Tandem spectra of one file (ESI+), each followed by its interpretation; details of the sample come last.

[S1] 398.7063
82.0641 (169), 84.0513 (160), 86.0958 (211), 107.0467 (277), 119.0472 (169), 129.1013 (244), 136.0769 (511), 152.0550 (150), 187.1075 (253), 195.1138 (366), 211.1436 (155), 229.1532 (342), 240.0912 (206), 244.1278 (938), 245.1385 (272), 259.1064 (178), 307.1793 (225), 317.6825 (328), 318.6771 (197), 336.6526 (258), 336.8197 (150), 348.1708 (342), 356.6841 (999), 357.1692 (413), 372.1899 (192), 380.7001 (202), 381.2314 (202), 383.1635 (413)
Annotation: Low-mass fragments fit 86.0958 C5H12N+. Commonly read as 86.0958 (leucine or isoleucine immonium), though other structures fit. Retention 105 s.

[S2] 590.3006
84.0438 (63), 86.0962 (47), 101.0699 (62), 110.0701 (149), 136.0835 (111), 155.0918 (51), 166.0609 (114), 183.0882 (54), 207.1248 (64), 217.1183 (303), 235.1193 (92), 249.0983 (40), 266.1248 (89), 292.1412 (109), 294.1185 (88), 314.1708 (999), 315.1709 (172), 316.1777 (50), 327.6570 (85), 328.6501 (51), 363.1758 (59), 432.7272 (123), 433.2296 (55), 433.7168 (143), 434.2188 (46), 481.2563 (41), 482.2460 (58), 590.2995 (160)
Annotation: Low-mass fragments fit 101.0699 C4H9N2O+, 84.0438 C4H6NO+. Retention 138 s.

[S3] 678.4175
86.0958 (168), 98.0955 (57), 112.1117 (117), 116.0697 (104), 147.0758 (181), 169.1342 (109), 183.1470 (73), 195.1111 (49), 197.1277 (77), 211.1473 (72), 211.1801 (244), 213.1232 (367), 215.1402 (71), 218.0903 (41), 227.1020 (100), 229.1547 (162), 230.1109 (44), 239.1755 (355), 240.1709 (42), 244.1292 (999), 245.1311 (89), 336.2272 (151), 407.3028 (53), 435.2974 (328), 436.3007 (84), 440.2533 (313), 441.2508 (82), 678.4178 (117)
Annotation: Best ion formula, uncertain: C33H56N7O8+. Retention 164 s.
Peak assignments: 678.4178 = C33H56N7O8+ (precursor) | 441.2508 = C24H33N4O4+ | 440.2533 = C25H34N3O4+ | 336.2272 = C18H30N3O3+ | 240.1709 = C12H22N3O2+ | 239.1755 = C13H23N2O2+ | 229.1547 = C11H21N2O3+ | 213.1232 = C10H17N2O3+ | 211.1801 = C12H23N2O+ | 211.1473 = C16H19+ | 197.1277 = C10H17N2O2+ | 169.1342 = C9H17N2O+ | 147.0758 = C5H11N2O3+ | 116.0697 = C5H10NO2+ | 112.1117 = C7H14N+ | 98.0955 = C6H12N+ | 86.0958 = C5H12N+

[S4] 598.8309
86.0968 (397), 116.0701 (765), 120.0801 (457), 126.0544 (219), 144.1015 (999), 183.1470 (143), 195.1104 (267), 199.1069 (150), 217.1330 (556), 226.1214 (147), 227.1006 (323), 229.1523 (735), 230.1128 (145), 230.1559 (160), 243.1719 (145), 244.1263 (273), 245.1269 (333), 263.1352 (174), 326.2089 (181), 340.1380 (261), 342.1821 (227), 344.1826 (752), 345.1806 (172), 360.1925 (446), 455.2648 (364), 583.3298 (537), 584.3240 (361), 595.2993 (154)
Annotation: Low-mass fragments fit 120.0801 C8H10N+, 116.0701 C5H10NO2+, 86.0968 C5H12N+. Commonly read as 120.0801 (phenylalanine immonium), 86.0968 (leucine or isoleucine immonium), though other structures fit. Retention 172 s.

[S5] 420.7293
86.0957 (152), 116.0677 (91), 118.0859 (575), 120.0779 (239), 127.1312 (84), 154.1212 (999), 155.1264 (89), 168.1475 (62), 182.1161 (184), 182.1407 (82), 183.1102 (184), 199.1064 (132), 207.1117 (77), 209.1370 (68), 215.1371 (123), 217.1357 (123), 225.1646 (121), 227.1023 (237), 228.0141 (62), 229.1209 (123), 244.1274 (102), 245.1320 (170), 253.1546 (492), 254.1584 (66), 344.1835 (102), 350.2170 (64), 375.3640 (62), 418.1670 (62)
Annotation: Low-mass fragments fit 118.0859 C5H12NO2+, 86.0957 C5H12N+. Commonly read as 86.0957 (leucine or isoleucine immonium), though other structures fit. Retention 186 s.

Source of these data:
Species named by the depositors: Homo sapiens
Mass spectrometer: maXis
Sample metadata: setting: aerobic; material: culture supernatant; method: C18 reverse phase, positive ESI, maXis Impact HD; strain: Escherichia coli MS 69-1; medium: tryptic soy broth; extract: SPE, 100% methanol elution
Data set: HMP cultures full set
